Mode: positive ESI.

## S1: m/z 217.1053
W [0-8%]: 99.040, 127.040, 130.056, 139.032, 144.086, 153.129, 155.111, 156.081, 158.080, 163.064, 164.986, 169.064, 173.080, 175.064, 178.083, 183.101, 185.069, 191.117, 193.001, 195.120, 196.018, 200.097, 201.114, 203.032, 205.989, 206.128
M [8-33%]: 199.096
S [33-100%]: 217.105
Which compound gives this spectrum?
Unknown. Eluted at 1.2 min.

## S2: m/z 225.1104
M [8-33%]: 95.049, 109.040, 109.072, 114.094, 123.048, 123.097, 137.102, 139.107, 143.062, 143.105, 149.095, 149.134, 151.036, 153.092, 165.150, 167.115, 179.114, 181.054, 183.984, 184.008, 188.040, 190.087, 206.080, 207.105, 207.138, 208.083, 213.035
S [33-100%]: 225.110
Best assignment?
Tentative composition C10H18NaO4+. This spectrum alone may not be enough to confirm it. Much of the strong signal is not assigned to this ion. Eluted at 1.2 min.

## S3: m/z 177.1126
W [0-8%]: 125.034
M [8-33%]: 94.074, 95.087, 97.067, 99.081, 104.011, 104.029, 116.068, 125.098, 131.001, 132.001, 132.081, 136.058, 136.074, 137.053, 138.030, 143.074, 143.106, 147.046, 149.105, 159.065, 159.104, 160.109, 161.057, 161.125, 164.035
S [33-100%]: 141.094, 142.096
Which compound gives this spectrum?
Tentative composition C8H17O4+. Much of the strong signal is not assigned to this ion. Eluted at 1.2 min.

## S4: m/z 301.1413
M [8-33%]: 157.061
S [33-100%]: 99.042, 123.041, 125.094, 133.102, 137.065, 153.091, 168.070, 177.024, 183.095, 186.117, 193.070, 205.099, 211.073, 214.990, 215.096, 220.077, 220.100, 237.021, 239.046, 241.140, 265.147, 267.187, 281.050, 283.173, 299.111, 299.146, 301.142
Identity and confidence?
Tentative composition C16H22NaO4+. A better scan would help confirm this. Much of the strong signal is not assigned to this ion. Eluted at 1.2 min.

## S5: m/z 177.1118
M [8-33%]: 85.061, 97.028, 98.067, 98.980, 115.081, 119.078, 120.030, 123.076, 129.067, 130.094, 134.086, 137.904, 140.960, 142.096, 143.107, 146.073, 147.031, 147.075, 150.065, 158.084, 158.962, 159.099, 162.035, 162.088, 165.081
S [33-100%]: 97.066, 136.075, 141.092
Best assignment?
The ion is C8H17O4+. Much of the strong signal is not assigned to this ion. Eluted at 1.3 min.

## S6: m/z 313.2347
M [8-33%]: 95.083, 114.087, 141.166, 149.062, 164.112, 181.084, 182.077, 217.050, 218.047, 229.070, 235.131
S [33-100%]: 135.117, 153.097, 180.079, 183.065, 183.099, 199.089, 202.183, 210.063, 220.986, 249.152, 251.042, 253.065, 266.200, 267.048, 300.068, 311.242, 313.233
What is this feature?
Unassigned. Eluted at 1.3 min.

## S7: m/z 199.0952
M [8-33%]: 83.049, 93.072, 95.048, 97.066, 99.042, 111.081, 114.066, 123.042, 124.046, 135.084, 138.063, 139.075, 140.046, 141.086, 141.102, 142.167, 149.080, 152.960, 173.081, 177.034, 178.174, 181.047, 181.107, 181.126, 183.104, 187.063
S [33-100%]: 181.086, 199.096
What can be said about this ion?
Tentative composition C10H15O4+. A better scan would help confirm this. Eluted at 1.3 min.

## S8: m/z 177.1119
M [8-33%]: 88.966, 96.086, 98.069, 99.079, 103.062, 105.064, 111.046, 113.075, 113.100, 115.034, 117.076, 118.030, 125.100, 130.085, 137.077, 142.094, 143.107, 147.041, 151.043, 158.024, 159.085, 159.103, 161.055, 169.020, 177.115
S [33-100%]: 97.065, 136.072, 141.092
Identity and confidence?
Likely formula C8H16O4 ([M+H]+, ion C8H17O4+). Much of the strong signal is not assigned to this ion. Eluted at 1.3 min.

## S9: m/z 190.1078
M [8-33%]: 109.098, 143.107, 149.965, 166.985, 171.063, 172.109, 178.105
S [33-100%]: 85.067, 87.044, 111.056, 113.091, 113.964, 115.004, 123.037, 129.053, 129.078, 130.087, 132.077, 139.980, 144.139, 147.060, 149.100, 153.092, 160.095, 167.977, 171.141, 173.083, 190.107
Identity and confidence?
Tentative composition C8H16NO4+. Much of the strong signal is not assigned to this ion. Eluted at 1.3 min.

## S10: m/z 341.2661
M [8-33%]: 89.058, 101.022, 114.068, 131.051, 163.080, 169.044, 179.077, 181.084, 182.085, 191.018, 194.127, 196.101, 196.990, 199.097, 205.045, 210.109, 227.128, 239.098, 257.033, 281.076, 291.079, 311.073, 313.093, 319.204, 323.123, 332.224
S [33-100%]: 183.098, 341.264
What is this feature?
Unassigned. Eluted at 1.3 min.

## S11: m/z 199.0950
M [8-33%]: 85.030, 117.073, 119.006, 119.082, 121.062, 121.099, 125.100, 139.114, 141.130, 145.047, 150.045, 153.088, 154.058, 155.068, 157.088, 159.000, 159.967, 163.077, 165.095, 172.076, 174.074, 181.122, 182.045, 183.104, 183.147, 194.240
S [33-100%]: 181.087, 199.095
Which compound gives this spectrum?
The ion is C8H16NaO4+. This ion alone may not settle the call. Eluted at 1.3 min.

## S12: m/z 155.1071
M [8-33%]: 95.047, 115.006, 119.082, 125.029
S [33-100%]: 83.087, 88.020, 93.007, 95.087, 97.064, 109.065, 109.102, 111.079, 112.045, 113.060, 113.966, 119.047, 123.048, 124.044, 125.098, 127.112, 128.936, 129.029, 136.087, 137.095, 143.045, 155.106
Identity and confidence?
The ion is C9H15O2+. Eluted at 1.3 min.

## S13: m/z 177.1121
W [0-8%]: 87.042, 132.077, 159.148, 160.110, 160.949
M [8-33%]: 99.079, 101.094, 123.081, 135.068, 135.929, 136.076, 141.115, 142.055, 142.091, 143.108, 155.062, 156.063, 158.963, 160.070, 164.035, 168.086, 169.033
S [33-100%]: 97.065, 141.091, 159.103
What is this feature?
Likely formula C8H16O4 ([M+H]+, ion C8H17O4+). Eluted at 1.3 min.

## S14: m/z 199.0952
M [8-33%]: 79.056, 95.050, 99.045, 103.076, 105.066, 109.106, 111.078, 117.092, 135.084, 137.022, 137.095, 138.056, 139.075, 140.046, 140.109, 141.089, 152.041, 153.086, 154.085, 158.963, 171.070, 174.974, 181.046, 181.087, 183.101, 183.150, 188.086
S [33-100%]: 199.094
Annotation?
Precursor loses C2H4O2 to 139.075. By mass alone: 138.056 C7H8NO2+, 105.066 C3H9N2O2+, 103.076 C5H11O2+, 99.045 C5H7O2+. Eluted at 1.3 min.

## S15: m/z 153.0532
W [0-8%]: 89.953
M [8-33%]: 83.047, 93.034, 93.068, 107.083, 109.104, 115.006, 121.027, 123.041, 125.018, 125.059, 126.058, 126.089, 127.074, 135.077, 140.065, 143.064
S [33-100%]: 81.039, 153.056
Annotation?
Precursor loses CO to 125.059, CH4O to 121.027. By mass alone: 93.034 C6H5O+. Eluted at 1.4 min.

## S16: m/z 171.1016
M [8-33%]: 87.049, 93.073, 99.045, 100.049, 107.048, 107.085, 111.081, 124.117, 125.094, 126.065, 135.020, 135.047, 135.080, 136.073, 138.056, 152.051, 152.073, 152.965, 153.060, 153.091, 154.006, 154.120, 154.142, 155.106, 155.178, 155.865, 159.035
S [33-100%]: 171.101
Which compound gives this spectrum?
Likely formula C9H14O3 ([M+H]+, ion C9H15O3+). Much of the strong signal is not assigned to this ion. Eluted at 1.4 min.

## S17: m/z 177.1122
W [0-8%]: 98.889, 125.094
M [8-33%]: 88.042, 95.085 [C7H11+ loss of CH6O4], 97.028 [C5H5O2+ loss of C3H12O2], 99.084, 104.015, 114.055, 115.036, 123.081 [C8H11O+ loss of 3 H2O], 134.083, 137.074, 141.958, 142.091, 143.107, 150.019, 159.100, 161.075, 167.061, 177.111 [precursor]
S [33-100%]: 97.065 [C6H9O+ loss of C2H8O3], 141.091 [C8H13O2+ loss of 2 H2O]
Best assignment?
Likely formula C8H16O4 ([M+H]+, ion C8H17O4+). Eluted at 1.4 min.

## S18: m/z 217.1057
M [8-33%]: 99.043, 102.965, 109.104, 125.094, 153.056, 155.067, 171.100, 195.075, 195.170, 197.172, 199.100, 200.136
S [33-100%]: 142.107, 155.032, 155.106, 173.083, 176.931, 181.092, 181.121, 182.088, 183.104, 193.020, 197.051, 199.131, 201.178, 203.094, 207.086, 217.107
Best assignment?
Tentative composition C10H17O5+. This spectrum alone may not be enough to confirm it. Much of the strong signal is not assigned to this ion. Eluted at 1.4 min.

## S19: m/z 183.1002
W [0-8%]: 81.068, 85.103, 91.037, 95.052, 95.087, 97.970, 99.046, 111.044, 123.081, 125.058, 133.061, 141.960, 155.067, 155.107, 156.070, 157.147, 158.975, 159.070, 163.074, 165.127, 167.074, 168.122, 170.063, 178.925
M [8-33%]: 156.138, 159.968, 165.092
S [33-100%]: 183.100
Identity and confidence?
Tentative composition C6H11N6O+. A better scan would help confirm this. Eluted at 1.4 min.

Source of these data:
Listed for the study as a whole: Homo sapiens, environmental samples
Instrument: maXis
Preparation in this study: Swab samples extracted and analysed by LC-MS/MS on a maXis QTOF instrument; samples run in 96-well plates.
This injection: material: house floor surface
Project: Amazon skin and environmental samples
